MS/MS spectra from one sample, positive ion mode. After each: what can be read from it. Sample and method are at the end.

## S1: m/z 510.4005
MID, 4-15%: m/z 494.381 510.398 [precursor]
HIGH, 15-50%: m/z 256.235 493.374 [C26H53O8+]
TOP, >50%: m/z 255.232 [C16H31O2+]
Annotation: [M+NH4]+ of C26H52O8; a weak lead is CCCCCCCCCCCCCC(=O)OCCOCCOCCOCCOCCOCCO or something close to it. Confidence 0.60. Eluted at 7.0 min.
Possible structures for C26H52O8 [M+NH4]+ (probability): CCCCCCCCCCCCCC(=O)OCCOCCOCCOCCOCCOCCO: 0.60; not listed: 0.40

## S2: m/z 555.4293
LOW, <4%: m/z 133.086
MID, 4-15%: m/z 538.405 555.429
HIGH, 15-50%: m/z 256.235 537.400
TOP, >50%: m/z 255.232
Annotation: Ion formula probably C29H61O9+. What was isolated is the M+2 isotope of that ion. Confidence 0.73. Eluted at 7.0 min.

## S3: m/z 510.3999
LOW, <4%: m/z 494.378
MID, 4-15%: m/z 510.401 [precursor]
HIGH, 15-50%: m/z 256.235 493.376 [C26H53O8+]
TOP, >50%: m/z 255.232 [C16H31O2+]
Annotation: [M+NH4]+ of C26H52O8; a weak lead is CCCCCCCCCCCCCC(=O)OCCOCCOCCOCCOCCOCCO or something close to it. Confidence 0.60. Eluted at 7.0 min.
Possible structures for C26H52O8 [M+NH4]+ (probability): CCCCCCCCCCCCCC(=O)OCCOCCOCCOCCOCCOCCO: 0.60; not listed: 0.40

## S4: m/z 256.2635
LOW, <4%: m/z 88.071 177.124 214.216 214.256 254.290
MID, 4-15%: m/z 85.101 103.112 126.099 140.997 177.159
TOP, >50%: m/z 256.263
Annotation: Ion formula probably C16H34NO+. Eluted at 7.0 min.

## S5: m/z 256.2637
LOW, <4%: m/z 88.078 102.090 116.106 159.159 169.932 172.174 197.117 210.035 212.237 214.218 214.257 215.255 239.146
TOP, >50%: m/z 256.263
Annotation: Ion C16H34NO+, likely [M+H]+ of C16H33NO; structure open. Eluted at 7.1 min.

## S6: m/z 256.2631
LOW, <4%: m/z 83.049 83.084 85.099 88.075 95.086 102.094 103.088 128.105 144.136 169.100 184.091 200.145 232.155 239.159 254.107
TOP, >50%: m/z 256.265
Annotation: By mass alone: 88.075 C4H10NO+. Eluted at 7.1 min.

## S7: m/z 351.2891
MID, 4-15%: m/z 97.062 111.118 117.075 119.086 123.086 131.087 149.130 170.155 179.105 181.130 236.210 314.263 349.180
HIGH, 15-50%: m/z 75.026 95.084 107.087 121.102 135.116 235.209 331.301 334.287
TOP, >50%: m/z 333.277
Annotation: Composition C22H39O3+; not identified further. Eluted at 7.2 min.

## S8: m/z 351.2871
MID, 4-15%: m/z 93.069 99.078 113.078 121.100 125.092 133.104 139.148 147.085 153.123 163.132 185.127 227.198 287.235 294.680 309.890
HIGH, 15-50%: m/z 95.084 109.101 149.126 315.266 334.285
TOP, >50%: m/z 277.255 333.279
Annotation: Ion formula probably C22H39O3+. A better scan would help confirm this. Eluted at 7.2 min.

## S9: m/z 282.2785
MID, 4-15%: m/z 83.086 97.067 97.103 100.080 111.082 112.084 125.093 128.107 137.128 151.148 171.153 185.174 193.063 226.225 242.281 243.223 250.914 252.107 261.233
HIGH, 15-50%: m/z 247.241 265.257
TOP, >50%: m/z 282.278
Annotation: A weak lead: FA 18:1 amide, C18H35NO, [M+H]+. Eluted at 7.2 min.

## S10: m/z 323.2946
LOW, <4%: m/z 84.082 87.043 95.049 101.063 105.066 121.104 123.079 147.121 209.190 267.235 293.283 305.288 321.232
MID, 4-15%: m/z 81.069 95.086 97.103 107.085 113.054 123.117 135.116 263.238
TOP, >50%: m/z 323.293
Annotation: Neutral losses: CH2O to 293.283. By mass alone: 135.116 C10H15+, 123.117 C9H15+, 107.085 C8H11+, 95.086 C7H11+, 87.043 C4H7O2+, 81.069 C6H9+. Eluted at 7.3 min.

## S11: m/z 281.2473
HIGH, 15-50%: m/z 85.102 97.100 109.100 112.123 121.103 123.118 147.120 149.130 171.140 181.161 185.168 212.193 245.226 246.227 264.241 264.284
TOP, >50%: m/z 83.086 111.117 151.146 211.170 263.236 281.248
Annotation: Composition C18H33O2+; not identified further. Eluted at 7.3 min.

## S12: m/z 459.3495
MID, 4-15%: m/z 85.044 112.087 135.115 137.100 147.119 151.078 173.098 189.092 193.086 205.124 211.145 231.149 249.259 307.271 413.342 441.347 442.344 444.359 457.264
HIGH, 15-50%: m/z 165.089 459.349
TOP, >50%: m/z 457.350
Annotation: Composition C29H47O4+; not identified further. A better scan would help confirm this. Much of the strong signal is not assigned to this ion. Eluted at 7.3 min.

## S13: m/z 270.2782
MID, 4-15%: m/z 88.078 102.085 138.046 229.232
HIGH, 15-50%: m/z 228.233 [C14H30NO+]
TOP, >50%: m/z 270.279 [precursor]
Annotation: Ion C17H36NO+, likely [M+H]+ of C17H35NO; structure open. Confidence 0.90. Eluted at 7.3 min.
Possible structures for C17H35NO [M+H]+ (probability): N-propyltetradecanamide, CCCCCCCCCCCCCC(=O)NCCC: 0.30; N-(propan-2-yl)tetradecanamide, CCCCCCCCCCCCCC(=O)NC(C)C: 0.04; not listed: 0.66

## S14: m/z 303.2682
MID, 4-15%: m/z 95.048 107.086 [C8H11+] 119.084 133.099 137.094 147.113 149.097 159.118
HIGH, 15-50%: m/z 81.070 [C6H9+] 83.086 [C6H11+] 95.084 97.102 [C7H13+] 109.102 [C8H13+] 121.100 [C9H13+] 123.082 123.118 131.088 135.117 [C10H15+] 173.133 285.257 [C21H33+]
TOP, >50%: m/z 81.033 [C5H5O+] 303.267 [precursor]
Annotation: Composition C21H35O+; not identified further. A better scan would help confirm this. Confidence 0.92. Eluted at 7.4 min.

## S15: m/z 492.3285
LOW, <4%: m/z 83.086 89.062 123.114 232.126 239.230 377.218 438.337 490.393
MID, 4-15%: m/z 133.084 166.087 171.138 [C10H19O2+] 221.136 240.239 285.269
HIGH, 15-50%: m/z 284.269
TOP, >50%: m/z 283.263 [C18H35O2+]
Annotation: Ion formula probably C28H46NO6+. A better scan would help confirm this. Confidence 0.79. Eluted at 7.4 min.

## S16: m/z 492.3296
LOW, <4%: m/z 85.102 95.084 177.118
MID, 4-15%: m/z 89.059 133.087 171.135 188.103 239.236 [C16H31O+] 473.366
HIGH, 15-50%: m/z 284.266
TOP, >50%: m/z 283.263 [C18H35O2+]
Annotation: Ion formula probably C28H46NO6+. A better scan would help confirm this. Confidence 0.83. Eluted at 7.4 min.

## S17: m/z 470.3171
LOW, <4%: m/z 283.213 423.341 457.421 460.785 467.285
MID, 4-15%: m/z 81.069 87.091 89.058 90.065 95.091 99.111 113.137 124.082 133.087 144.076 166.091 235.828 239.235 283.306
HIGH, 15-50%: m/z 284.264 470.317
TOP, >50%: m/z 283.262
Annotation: By mass alone: 144.076 C5H10N3O2+, 81.069 C6H9+. Eluted at 7.4 min.

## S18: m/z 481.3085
LOW, <4%: m/z 221.138 239.232 479.337
MID, 4-15%: m/z 89.060 133.085 177.112 284.267
TOP, >50%: m/z 283.263 [C18H35O2+] 481.307 [precursor]
Annotation: Ion formula probably C29H46KO3+. This ion alone may not settle the call. Confidence 0.58. Eluted at 7.4 min.

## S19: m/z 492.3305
LOW, <4%: m/z 133.084 149.132 269.312
MID, 4-15%: m/z 166.089 171.137 [C10H19O2+] 172.142 177.107 188.103 232.130 239.234
HIGH, 15-50%: m/z 89.060 284.265
TOP, >50%: m/z 283.263 [C18H35O2+]
Annotation: Ion formula probably C28H46NO6+. A better scan would help confirm this. Confidence 0.85. Eluted at 7.4 min.

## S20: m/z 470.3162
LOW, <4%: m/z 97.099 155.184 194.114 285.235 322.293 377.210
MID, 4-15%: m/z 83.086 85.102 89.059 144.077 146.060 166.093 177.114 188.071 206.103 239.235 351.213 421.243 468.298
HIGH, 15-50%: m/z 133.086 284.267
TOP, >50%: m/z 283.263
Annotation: By mass alone: 133.086 C6H13O3+, 89.059 C4H9O2+, 85.102 C6H13+. Possible markers: 133.086 (polyethylene glycol unit). Eluted at 7.4 min.

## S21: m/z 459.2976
LOW, <4%: m/z 107.084 119.081 155.099 165.089 327.293 443.347 457.354
MID, 4-15%: m/z 89.060 171.137 [C10H19O2+] 199.172 221.135 222.140 239.238 284.268 285.268
HIGH, 15-50%: m/z 133.085 149.094 [C8H14NaO+] 177.113
TOP, >50%: m/z 283.262 [C18H35O2+] 459.297 [precursor]
Annotation: Ion formula probably C28H40N2NaO2+. This ion alone may not settle the call. Confidence 0.82. Eluted at 7.4 min.

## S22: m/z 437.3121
MID, 4-15%: m/z 87.042 90.068 95.083 109.101 [C8H13+] 111.117 [C8H15+] 116.995 121.107 123.084 149.131 155.098 177.110 201.107 239.241 243.185 265.166 377.264 435.278
HIGH, 15-50%: m/z 89.059 [C4H9O2+] 98.984 133.087 [C6H13O3+] 284.266
TOP, >50%: m/z 283.263 [C18H35O2+]
Annotation: Ion formula probably C22H45O8+. A better scan would help confirm this. Confidence 0.77. Eluted at 7.4 min.

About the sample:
Source: Homo sapiens
Mass spectrometer: maXis impact HD
Method: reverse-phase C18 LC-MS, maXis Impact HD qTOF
Extract: 90% ethanol-water
Material: stool (fecal swab)
Study: American Gut Phase 1 - Metabolomics
MassIVE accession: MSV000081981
